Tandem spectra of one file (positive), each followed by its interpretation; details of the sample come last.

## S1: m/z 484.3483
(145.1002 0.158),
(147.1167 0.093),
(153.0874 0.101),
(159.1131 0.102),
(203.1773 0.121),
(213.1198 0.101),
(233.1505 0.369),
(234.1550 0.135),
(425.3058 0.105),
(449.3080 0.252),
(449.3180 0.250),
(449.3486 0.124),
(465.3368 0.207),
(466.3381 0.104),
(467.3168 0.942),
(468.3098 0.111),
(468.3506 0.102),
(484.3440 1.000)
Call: Precursor loses H2O to 466.3381, H2O + NH3 to 449.3080. Elutes at 10.6 min.

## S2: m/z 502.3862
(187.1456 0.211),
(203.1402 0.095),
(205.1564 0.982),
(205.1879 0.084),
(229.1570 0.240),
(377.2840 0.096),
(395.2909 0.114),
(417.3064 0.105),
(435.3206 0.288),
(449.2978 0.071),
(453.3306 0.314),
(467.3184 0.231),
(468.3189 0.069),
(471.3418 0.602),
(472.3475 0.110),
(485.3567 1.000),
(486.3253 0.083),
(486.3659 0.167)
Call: Precursor loses NH3 to 485.3567, CH5N to 471.3418. Elutes at 9.9 min.

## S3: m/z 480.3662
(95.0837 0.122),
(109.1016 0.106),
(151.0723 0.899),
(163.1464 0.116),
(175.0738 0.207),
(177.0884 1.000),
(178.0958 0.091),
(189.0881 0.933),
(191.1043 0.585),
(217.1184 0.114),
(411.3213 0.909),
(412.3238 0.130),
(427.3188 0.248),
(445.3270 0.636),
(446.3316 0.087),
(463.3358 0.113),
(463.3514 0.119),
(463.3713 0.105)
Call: Precursor loses NH3 to 463.3358, H2O + NH3 to 445.3270. Small ions: 109.1016 C8H13+. Elutes at 10.1 min.

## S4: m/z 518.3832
(95.0845 0.059) <C7H11+>,
(109.0981 0.050),
(121.0977 0.059),
(149.1319 0.061),
(161.1300 0.080),
(191.1745 0.064),
(407.2860 0.061),
(441.3321 0.236) <C29H45O3+ (C2H7NO2 lost)>,
(449.3409 0.063),
(451.3117 0.052),
(465.3332 0.134) <C31H45O3+ (2 H2O + NH3 lost)>,
(467.3462 0.129),
(469.3279 0.083) <C30H45O4+ (CH7NO lost)>,
(483.3410 0.326) <C31H47O4+ (H2O + NH3 lost)>,
(484.3491 0.050),
(501.3513 1.000) <C31H49O5+ (NH3 lost)>,
(502.3571 0.081),
(518.3773 0.132) <C31H52NO5+ (precursor)>
Call: Tentative composition C31H52NO5+. Estimated probability 0.59. Elutes at 10.6 min.

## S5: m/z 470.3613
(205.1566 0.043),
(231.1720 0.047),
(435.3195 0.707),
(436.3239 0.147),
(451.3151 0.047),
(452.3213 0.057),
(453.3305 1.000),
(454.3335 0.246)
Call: Ion C30H48NO3+, likely [M+NH4]+ of C30H44O3; structure open. Elutes at 10.5 min.

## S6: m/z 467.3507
(95.0851 0.088) <C7H11+>,
(109.0990 0.115),
(115.0732 0.128) <C6H11O2+>,
(137.1298 0.104),
(235.1078 0.120),
(255.1344 0.090),
(265.1567 0.086) <C17H22NaO+>,
(267.1350 0.201) <C16H20NaO2+>,
(297.1814 0.190) <C18H26NaO2+>,
(311.1982 0.095) <C19H28NaO2+>,
(371.2938 0.102),
(375.2640 0.138),
(407.2866 0.077) <C26H40NaO2+ (C3H8O lost)>,
(431.3068 0.075),
(449.3336 0.560) <C29H46NaO2+ (H2O lost)>,
(450.3401 0.085),
(451.3186 0.082) <C28H44NaO3+ (CH4 lost)>,
(467.3460 1.000) <C29H48NaO3+ (precursor)>
Call: Tentative composition C29H48NaO3+. This ion alone may not settle the call. Estimated probability 0.75. Elutes at 9.9 min.

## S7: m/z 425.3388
(107.0850 0.034) <C8H11+>,
(109.0995 0.045) <C8H13+>,
(149.1276 0.047),
(159.1133 0.051),
(163.1468 0.069) <C12H19+>,
(175.1416 0.032),
(177.1618 0.054),
(179.1430 0.034) <C12H19O+>,
(189.1597 0.040),
(191.1775 0.032),
(203.1772 0.063),
(205.1522 0.035),
(205.1938 0.036),
(219.1724 0.032) <C15H23O+>,
(389.3265 0.036),
(391.3158 0.050),
(407.3241 0.119),
(425.3357 1.000) <C29H45O2+ (precursor)>
Call: Ion formula C29H45O2+; adduct and structure open. Estimated probability 1.00. Elutes at 10.7 min.

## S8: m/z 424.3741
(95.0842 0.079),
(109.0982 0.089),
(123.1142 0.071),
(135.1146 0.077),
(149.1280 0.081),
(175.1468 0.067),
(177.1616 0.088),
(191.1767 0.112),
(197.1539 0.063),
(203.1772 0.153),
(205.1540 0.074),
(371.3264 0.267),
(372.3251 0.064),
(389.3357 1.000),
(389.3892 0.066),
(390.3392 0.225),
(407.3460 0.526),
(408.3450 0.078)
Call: Precursor loses NH3 to 407.3460, H2O + NH3 to 389.3357. Elutes at 10.5 min.

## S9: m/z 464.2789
(131.0473 0.046) <C9H7O+>,
(149.0568 0.182),
(189.0887 0.105) <C12H13O2+>,
(203.1027 0.066),
(299.1968 1.000) <C20H27O2+>,
(300.1998 0.153),
(447.2494 0.090) <C29H35O4+ (NH3 lost)>
Call: Tentative composition C29H38NO4+. Estimated probability 0.57. Elutes at 10.5 min.

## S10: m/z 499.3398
(121.0986 0.049),
(179.1396 0.456),
(180.1441 0.049),
(217.1556 0.060),
(393.3093 0.226),
(403.2974 0.115) <C29H39O+ (C2H8O4 lost)>,
(421.3059 0.615) <C29H41O2+ (C2H6O3 lost)>,
(422.3043 0.127),
(439.3143 0.182),
(440.3274 0.089),
(463.3415 0.049),
(465.2861 0.053),
(465.3333 0.047),
(467.3116 0.048) <C30H43O4+ (CH4O lost)>,
(481.3293 0.155) <C31H45O4+ (H2O lost)>,
(483.3141 0.087) <C30H43O5+ (CH4 lost)>,
(483.3435 0.113),
(499.3403 1.000) <C31H47O5+ (precursor)>
Call: Tentative composition C31H47O5+. This ion alone may not settle the call. Estimated probability 0.58. Elutes at 9.8 min.

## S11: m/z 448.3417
(109.0981 0.083),
(123.1161 0.082) <C9H15+>,
(151.0744 0.107) <C9H11O2+>,
(151.1458 0.097),
(191.1784 0.091),
(205.1918 0.130),
(299.1978 0.398),
(300.1969 0.088),
(385.3044 0.121),
(395.2859 0.164),
(412.3309 0.070),
(413.2997 1.000) <C27H41O3+ (H2O + NH3 lost)>,
(414.3040 0.244),
(430.3322 0.139) <C27H44NO3+ (H2O lost)>,
(431.3096 0.377) <C27H43O4+ (NH3 lost)>,
(431.3463 0.264),
(432.3189 0.110),
(448.3380 0.670) <C27H46NO4+ (precursor)>
Call: Tentative composition C27H46NO4+. Estimated probability 0.81. Elutes at 10.6 min.

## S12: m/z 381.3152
(95.0821 0.126),
(109.1007 0.063) <C8H13+>,
(123.1157 0.072) <C9H15+>,
(135.1163 0.058) <C10H15+>,
(137.1306 0.064),
(147.1156 0.096) <C11H15+>,
(161.0913 0.067),
(161.1335 0.086),
(163.1495 0.060) <C12H19+>,
(175.1497 0.080) <C13H19+>,
(177.1610 0.160),
(189.1266 0.083) <C13H17O+>,
(189.1634 0.178),
(203.1410 0.078) <C14H19O+>,
(203.1770 0.230),
(271.2064 0.068) <C19H27O+>,
(363.3142 0.158),
(381.3119 1.000) <C27H41O+ (precursor)>
Call: Tentative composition C27H41O+. Estimated probability 0.81. Elutes at 10.3 min.

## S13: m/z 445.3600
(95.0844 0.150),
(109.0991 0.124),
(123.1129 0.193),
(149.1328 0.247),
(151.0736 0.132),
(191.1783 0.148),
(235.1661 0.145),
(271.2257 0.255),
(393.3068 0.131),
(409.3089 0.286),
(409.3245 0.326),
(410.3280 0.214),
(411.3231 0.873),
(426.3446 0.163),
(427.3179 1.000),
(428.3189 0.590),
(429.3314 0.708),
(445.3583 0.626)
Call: No annotation. Elutes at 10.6 min.

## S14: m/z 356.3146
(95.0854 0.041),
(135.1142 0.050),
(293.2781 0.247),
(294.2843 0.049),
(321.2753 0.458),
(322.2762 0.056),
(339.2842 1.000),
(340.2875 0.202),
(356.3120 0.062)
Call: Tentative composition C21H42NO3+. Elutes at 10.7 min.

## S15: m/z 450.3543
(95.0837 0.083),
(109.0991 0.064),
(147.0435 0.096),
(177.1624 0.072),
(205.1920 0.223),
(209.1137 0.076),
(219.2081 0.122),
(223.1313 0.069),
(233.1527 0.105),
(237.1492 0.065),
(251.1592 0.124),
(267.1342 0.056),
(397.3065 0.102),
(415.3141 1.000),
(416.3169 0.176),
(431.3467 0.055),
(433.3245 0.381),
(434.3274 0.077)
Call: Ion C27H48NO4+, likely [M+NH4]+ of C27H44O4; structure open. Elutes at 9.9 min.

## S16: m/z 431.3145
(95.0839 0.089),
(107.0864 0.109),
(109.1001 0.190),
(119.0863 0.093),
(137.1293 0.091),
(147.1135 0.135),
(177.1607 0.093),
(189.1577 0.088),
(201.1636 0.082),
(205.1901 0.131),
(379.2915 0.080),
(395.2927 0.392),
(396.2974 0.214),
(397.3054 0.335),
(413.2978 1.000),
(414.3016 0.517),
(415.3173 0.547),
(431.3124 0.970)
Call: Tentative composition C27H43O4+. This ion alone may not settle the call. Elutes at 10.1 min.

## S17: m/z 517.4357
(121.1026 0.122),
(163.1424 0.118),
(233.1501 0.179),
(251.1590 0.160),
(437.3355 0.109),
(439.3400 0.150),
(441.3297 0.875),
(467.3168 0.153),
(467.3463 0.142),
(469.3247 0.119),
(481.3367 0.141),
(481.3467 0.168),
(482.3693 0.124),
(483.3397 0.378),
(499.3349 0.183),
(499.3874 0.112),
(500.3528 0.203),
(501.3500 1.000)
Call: Small ions: 163.1424 C7H19N2O2+. Elutes at 10.3 min.

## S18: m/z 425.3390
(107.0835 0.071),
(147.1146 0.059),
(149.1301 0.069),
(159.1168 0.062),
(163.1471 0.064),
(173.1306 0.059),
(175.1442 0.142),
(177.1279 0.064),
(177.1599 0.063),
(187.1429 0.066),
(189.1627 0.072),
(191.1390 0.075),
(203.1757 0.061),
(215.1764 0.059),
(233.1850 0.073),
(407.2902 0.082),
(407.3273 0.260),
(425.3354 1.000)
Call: Tentative composition C29H45O2+. Elutes at 9.9 min.

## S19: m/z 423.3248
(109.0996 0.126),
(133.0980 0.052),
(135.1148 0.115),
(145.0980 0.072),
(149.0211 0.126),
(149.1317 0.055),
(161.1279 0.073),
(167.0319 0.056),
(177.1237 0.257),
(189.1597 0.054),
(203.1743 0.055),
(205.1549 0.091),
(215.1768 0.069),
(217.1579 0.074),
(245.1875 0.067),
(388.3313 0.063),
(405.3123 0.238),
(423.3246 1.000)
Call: Tentative composition C29H43O2+. Possibly formed in the source. Elutes at 10.1 min.

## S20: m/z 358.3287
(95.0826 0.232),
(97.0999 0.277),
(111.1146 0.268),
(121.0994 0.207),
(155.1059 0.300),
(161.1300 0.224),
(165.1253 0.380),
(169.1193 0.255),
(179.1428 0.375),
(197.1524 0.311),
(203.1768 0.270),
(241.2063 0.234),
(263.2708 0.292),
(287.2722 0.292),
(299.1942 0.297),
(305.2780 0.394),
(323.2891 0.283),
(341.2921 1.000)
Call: Precursor loses H2O + NH3 to 323.2891. Small ions: 97.0999 C7H13+. Elutes at 10.0 min.

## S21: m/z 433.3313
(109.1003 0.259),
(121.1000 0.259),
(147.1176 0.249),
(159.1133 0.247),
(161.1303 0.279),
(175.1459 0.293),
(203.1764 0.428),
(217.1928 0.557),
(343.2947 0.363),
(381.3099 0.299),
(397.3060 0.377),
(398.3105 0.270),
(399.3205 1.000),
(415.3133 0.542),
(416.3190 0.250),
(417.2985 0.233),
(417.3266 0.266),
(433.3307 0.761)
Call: Ion formula C27H45O4+; adduct and structure open. Much of the strong signal is not assigned to this ion. Elutes at 10.4 min.

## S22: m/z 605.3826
(107.0824 0.116),
(121.0970 0.108),
(135.1162 0.200) <C10H15+>,
(145.0984 0.107),
(147.0422 0.902) <C9H7O2+>,
(149.1312 0.123),
(161.1318 0.150),
(163.1476 0.118) <C12H19+>,
(165.0525 0.784) <C9H9O3+>,
(187.1471 1.000) <C14H19+>,
(189.1598 0.214),
(201.1609 0.448) <C15H21+>,
(203.1421 0.209) <C14H19O+>,
(215.1766 0.299) <C16H23+>,
(363.2962 0.143),
(389.3130 0.327),
(407.3272 0.121) <C29H43O+>,
(423.3256 0.241) <C29H43O2+>
Call: Tentative composition C38H53O6+. Estimated probability 0.54. Elutes at 10.5 min.

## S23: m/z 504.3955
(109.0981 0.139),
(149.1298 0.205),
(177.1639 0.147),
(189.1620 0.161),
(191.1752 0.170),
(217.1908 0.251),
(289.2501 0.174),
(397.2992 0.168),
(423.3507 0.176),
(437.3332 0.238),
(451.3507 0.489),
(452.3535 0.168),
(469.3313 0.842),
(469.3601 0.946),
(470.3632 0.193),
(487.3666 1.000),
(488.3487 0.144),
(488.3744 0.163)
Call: Precursor loses NH3 to 487.3666, H2O + NH3 to 469.3601. Elutes at 10.5 min.

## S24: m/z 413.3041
(99.0788 0.023) <C6H11O+>,
(107.0860 0.019) <C8H11+>,
(149.1307 0.064),
(161.1308 0.023),
(163.1460 0.018) <C12H19+>,
(171.1138 0.017),
(175.1463 0.040) <C13H19+>,
(177.1614 0.022),
(271.2033 0.047) <C19H27O+>,
(331.2267 0.023) <C21H31O3+ (C6H10 lost)>,
(353.2844 0.023) <C25H37O+ (C2H4O2 lost)>,
(369.2704 0.019),
(377.2765 0.068),
(379.3119 0.025),
(395.2907 0.197) <C27H39O2+ (H2O lost)>,
(396.2958 0.049),
(397.3089 0.034),
(413.3013 1.000) <C27H41O3+ (precursor)>
Call: Tentative composition C27H41O3+. Possibly formed in the source. Estimated probability 0.61. Elutes at 10.4 min.

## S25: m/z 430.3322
(95.0836 0.083) <C7H11+>,
(109.0980 0.071),
(119.0872 0.070) <C9H11+>,
(135.1148 0.062) <C10H15+>,
(149.1309 0.075),
(151.0742 0.182) <C9H11O2+>,
(189.1618 0.069),
(191.1746 0.131),
(203.1753 0.081),
(329.2457 0.074) <C22H33O2+>,
(383.2888 0.076),
(395.2846 0.220),
(396.2899 0.084),
(411.3181 0.100),
(412.3240 0.140) <C27H42NO2+ (H2O lost)>,
(413.2998 1.000) <C27H41O3+ (NH3 lost)>,
(414.3017 0.209),
(430.3268 0.533) <C27H44NO3+ (precursor)>
Call: Tentative composition C27H44NO3+. Estimated probability 0.81. Elutes at 10.6 min.

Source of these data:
Species: Euphorbia platyclada
Mass spectrometer: Maxis II q-TOF
Preparation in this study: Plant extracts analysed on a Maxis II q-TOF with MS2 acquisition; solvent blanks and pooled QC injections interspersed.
Title: Various plant parts
Tags: Euphorbia, LC-MS
